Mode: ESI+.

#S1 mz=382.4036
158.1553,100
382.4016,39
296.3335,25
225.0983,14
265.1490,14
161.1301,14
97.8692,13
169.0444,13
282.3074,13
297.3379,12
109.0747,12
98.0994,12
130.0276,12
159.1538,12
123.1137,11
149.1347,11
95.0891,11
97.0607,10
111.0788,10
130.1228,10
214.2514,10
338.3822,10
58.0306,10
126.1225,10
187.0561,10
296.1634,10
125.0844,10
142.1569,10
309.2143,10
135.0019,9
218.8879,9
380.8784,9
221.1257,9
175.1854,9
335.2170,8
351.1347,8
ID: Best ion formula, uncertain: C25H52NO+. Retention 614 s.

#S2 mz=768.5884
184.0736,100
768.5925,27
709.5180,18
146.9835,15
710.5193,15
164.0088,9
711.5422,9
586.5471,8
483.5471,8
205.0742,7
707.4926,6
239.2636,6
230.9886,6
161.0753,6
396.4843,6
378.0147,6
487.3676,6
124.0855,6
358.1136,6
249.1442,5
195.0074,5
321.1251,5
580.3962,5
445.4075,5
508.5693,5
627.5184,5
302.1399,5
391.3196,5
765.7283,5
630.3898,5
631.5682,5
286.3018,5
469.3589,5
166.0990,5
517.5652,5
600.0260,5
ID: Best ion formula, uncertain: C44H83NO7P+. Retention 616 s.
Annotated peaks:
146.9835 C4H4O4P+
184.0736 C5H15NO4P+
302.1399 C17H20NO4+
391.3196 C25H43O3+
631.5682 C41H75O4+
709.5180 C41H74O7P+ (C3H9N lost)
710.5193 C41H75O7P+•
768.5925 precursor

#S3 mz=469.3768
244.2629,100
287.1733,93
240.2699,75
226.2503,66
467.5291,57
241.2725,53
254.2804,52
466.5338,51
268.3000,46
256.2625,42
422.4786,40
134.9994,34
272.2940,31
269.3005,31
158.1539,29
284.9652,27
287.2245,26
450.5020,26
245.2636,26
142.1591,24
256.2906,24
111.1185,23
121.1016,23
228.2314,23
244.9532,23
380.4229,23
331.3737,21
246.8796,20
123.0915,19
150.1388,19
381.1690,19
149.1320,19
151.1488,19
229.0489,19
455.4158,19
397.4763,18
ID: Low-mass fragments fit 151.1488 C11H19+, 149.1320 C11H17+, 142.1591 C9H20N+, 123.0915 C7H11N2+, 121.1016 C9H13+. Retention 621 s.

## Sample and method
Species named by the depositors: Pseudomonas aeruginosa group
MS platform: maXis
Material: sputum (uncultured)
Title: WinCF pH Experiments
